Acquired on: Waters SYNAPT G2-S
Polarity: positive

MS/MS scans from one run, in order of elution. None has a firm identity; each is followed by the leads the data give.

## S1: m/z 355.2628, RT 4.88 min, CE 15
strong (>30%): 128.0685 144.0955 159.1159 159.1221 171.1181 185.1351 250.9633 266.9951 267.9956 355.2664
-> Best ion formula, uncertain: C24H35O2+. Much of the strong signal is not assigned to this ion. The spectrum may be mixed.

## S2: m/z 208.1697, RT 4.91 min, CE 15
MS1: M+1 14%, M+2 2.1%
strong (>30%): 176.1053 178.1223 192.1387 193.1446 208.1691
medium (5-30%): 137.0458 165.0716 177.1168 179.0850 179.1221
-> Best ion formula, uncertain: C13H22NO+.

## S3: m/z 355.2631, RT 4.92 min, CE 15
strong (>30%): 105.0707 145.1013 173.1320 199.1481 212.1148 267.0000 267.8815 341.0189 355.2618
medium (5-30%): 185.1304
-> Best ion formula, uncertain: C24H35O2+. Much of the strong signal is not assigned to this ion. The spectrum may be mixed.

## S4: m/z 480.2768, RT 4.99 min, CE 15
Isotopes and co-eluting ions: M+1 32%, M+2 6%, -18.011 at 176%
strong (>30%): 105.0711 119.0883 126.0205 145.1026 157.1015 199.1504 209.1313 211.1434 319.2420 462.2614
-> Best ion formula, uncertain: C26H42NO5S+.
Annotated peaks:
319.2420 = C24H31+ (C2H11NO5S lost)
209.1313 = C16H17+
199.1504 = C12H23S+
157.1015 = C12H13+
119.0883 = C6H15S+
105.0711 = C8H9+

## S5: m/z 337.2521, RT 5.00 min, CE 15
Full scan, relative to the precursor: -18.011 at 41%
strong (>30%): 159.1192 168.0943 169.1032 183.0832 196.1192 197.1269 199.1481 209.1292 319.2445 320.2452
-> Best ion formula, uncertain: C24H33O+. This scan alone may not settle the call. Much of the strong signal is not assigned to this ion.

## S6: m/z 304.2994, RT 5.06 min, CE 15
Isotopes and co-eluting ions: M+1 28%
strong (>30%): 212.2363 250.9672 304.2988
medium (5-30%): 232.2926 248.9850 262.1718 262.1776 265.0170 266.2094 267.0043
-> Tentatively Benzododecinium, CCCCCCCCCCCC[N+](C)(C)Cc1ccccc1 or a related isomer (C21H38N, [M]+). Likely class: Benzene and substituted derivatives.
Structure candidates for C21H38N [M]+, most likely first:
57% Benzododecinium, CCCCCCCCCCCC[N+](C)(C)Cc1ccccc1
43% none of these
Annotated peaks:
304.2988 = precursor
212.2363 = C14H30N+ (C7H8 lost)

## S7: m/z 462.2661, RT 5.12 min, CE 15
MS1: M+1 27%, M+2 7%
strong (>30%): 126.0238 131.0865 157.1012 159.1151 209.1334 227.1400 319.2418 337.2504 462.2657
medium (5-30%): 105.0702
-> Best ion formula, uncertain: C26H40NO4S+.

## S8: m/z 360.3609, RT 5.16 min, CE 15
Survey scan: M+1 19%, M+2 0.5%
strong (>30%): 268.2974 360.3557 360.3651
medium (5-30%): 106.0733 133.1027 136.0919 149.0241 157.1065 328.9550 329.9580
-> Best ion formula, uncertain: C25H46N+. Much of the strong signal is not assigned to this ion.

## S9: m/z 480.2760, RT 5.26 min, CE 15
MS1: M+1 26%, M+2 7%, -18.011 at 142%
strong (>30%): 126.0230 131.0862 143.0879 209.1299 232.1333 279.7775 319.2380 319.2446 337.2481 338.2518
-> Best ion formula, uncertain: C26H42NO5S+. Likely class: Steroids and steroid derivatives.
Annotated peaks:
338.2518 = C20H36NOS+ (C6H6O4 lost)
232.1333 = C14H18NO2+
131.0862 = C10H11+
126.0230 = C2H8NO3S+

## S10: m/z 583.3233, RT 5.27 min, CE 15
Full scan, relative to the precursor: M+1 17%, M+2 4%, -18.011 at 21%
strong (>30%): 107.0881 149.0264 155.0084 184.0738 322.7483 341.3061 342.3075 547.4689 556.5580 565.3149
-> Neutral losses: H2O to 565.3149.

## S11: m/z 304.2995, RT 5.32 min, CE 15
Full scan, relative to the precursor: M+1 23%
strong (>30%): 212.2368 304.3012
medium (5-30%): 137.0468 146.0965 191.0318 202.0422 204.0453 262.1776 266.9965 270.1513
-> Tentatively Benzododecinium, CCCCCCCCCCCC[N+](C)(C)Cc1ccccc1 or a related isomer (C21H38N, [M]+).

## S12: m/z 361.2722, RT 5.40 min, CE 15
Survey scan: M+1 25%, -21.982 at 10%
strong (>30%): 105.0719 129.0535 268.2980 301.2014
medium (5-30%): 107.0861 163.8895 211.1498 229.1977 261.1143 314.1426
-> Best ion formula, uncertain: C23H37O3+. Much of the strong signal is not assigned to this ion.

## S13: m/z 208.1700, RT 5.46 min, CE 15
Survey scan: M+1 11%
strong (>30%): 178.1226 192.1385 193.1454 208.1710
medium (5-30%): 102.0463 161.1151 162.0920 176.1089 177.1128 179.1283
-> Best ion formula, uncertain: C13H22NO+.
Structure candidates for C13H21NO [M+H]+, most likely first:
13% CC(C)(C)c1ccc(O)c(C(C)(C)C)n1 (in silico)
87% none of these
Annotated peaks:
208.1710 = precursor
193.1454 = C12H19NO+•
192.1385 = C12H18NO+ (CH4 lost)
178.1226 = C11H16NO+ (C2H6 lost)

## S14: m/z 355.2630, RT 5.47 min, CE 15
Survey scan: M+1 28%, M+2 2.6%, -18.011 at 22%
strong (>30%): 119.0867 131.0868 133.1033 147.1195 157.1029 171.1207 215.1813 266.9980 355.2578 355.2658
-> Best ion formula, uncertain: C24H35O2+. Much of the strong signal is not assigned to this ion.

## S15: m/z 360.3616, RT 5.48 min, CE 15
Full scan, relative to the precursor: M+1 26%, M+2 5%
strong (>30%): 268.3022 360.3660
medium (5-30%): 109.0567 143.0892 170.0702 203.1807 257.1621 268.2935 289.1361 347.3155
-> Tentatively Cetalkonium, CCCCCCCCCCCCCCCC[N+](C)(C)Cc1ccccc1 or a related isomer (C25H46N, [M]+).

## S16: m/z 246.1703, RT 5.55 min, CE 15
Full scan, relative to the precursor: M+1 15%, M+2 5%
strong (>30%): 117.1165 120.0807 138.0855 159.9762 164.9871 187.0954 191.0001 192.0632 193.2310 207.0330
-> Best ion formula, uncertain: C12H24NO4+. This scan alone may not settle the call. Much of the strong signal is not assigned to this ion.

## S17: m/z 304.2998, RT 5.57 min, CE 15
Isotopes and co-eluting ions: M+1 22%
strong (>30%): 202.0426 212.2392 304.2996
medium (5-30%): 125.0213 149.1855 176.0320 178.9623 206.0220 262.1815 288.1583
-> Best ion formula, uncertain: C21H38N+. Much of the strong signal is not assigned to this ion.

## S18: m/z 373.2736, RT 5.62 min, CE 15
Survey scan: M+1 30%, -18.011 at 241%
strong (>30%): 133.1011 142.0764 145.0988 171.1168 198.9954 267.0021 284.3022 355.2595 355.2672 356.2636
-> Best ion formula, uncertain: C24H37O3+. Much of the strong signal is not assigned to this ion.

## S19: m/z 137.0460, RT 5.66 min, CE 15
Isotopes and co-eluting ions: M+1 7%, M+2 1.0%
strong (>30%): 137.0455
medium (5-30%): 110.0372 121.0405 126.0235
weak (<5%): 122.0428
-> Best ion formula, uncertain: C5H5N4O+.

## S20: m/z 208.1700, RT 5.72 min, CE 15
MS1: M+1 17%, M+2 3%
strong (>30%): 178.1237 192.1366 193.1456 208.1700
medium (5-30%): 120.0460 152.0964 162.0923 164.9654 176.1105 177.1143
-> Best ion formula, uncertain: C13H22NO+. This scan alone may not settle the call.
Annotated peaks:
208.1700 = precursor
193.1456 = C12H19NO+•
178.1237 = C11H16NO+ (C2H6 lost)

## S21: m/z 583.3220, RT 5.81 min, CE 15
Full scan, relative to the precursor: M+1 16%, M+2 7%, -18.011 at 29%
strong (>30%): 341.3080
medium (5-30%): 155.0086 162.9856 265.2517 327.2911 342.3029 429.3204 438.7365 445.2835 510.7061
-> A weak lead: LPI 18:0, C27H53O12P, [M+H-H2O]+.
Annotated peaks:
445.2835 = C23H41O8+ (C4H11O3P lost)
429.3204 = C24H45O6+ (C3H7O5P lost)
341.3080 = C21H41O3+
327.2911 = C20H39O3+
265.2517 = C18H33O+

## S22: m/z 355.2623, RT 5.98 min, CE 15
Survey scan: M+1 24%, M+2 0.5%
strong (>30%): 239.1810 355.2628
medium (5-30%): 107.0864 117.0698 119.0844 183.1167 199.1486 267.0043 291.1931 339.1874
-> Best ion formula, uncertain: C24H35O2+.

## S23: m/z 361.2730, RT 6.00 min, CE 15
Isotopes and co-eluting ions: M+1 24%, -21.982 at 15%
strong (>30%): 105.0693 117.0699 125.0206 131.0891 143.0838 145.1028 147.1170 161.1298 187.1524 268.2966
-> Best ion formula, uncertain: C23H37O3+. Much of the strong signal is not assigned to this ion.

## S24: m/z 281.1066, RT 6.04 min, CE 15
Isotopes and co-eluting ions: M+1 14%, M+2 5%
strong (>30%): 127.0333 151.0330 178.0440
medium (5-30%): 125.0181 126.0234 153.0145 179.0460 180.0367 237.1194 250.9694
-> Tentative formulas, best first: C12H17N4O2S+ 0.10.

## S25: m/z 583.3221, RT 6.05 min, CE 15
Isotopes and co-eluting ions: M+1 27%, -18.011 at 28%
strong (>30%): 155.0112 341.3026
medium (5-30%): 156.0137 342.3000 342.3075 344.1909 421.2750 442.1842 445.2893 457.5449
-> Best ion formula, uncertain: C27H52O11P+.

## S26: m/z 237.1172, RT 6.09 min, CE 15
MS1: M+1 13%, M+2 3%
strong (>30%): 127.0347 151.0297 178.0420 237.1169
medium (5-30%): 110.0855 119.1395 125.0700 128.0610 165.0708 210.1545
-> No confident match or formula.

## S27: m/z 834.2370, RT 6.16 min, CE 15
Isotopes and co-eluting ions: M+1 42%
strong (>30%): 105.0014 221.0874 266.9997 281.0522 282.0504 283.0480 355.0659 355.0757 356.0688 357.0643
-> Reads as siloxane background ion.

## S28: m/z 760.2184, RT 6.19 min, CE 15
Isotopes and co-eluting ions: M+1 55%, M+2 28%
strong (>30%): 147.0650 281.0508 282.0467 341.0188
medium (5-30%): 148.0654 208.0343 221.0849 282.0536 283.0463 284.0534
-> Reads as siloxane background ion.

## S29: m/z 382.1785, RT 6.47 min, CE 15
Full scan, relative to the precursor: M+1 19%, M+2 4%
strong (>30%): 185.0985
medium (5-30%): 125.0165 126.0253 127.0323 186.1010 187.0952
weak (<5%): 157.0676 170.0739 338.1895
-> Tentative formulas, best first: C18H28N3O4S+ 0.37.

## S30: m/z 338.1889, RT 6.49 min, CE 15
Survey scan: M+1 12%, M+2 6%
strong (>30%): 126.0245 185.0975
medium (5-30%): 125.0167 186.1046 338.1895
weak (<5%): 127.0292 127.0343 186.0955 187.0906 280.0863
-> Tentative formulas, best first: C17H28N3O2S+ 0.34.

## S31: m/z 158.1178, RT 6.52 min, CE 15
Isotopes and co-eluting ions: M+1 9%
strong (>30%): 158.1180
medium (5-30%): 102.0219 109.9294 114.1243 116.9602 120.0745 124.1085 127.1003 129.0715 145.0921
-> Best ion formula, uncertain: C8H16NO2+. This scan alone may not settle the call.

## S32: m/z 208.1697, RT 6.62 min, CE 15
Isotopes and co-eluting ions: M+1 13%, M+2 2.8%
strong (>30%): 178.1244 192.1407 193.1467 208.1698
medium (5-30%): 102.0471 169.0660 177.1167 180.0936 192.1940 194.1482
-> Best ion formula, uncertain: C13H22NO+. This scan alone may not settle the call.

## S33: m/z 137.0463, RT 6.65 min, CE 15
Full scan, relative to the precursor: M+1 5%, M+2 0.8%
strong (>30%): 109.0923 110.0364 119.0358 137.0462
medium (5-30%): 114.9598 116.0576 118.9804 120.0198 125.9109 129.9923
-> Likely formula C5H4N4O ([M+H]+, ion C5H5N4O+).

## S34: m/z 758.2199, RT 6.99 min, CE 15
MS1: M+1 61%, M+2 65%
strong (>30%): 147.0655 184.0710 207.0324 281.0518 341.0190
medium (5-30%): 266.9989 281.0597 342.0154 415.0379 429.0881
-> Reads as siloxane background ion. This scan alone may not settle the call.
